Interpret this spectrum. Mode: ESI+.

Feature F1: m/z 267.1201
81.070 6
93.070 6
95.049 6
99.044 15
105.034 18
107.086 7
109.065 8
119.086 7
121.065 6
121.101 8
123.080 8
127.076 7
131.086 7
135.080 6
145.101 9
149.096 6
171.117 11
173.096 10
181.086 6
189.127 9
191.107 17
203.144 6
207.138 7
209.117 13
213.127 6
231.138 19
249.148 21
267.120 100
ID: C12H20NaO5+; most likely C12H20O5 as [M+Na]+. No structure assigned. This scan alone may not settle the call. tR 149 s.
Annotated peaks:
81.070: C6H9+
93.070: C7H9+
95.049: C6H7O+
99.044: C5H7O2+
105.034: C7H5O+
107.086: C8H11+
109.065: C7H9O+
119.086: C9H11+
121.065: C8H9O+
121.101: C9H13+
123.080: C8H11O+
127.076: C7H11O2+
131.086: C10H11+
135.080: C9H11O+
145.101: C11H13+
149.096: C10H13O+
173.096: C12H13O+ (H7NaO4 lost)
181.086: C10H13O3+ (C2H7NaO2 lost)
191.107: C12H15O2+ (H5NaO3 lost)
209.117: C12H17O3+ (H3NaO2 lost)
267.120: C12H20NaO5+ precursor

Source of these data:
Sample origin: Homo sapiens
Mass spectrometer: Q Exactive
Method: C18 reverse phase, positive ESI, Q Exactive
Time: day 0
Material: arm skin swab
Extract: ethanol-water (9:1)
Keywords: SEED, untargeted metabolomics, fecal
MassIVE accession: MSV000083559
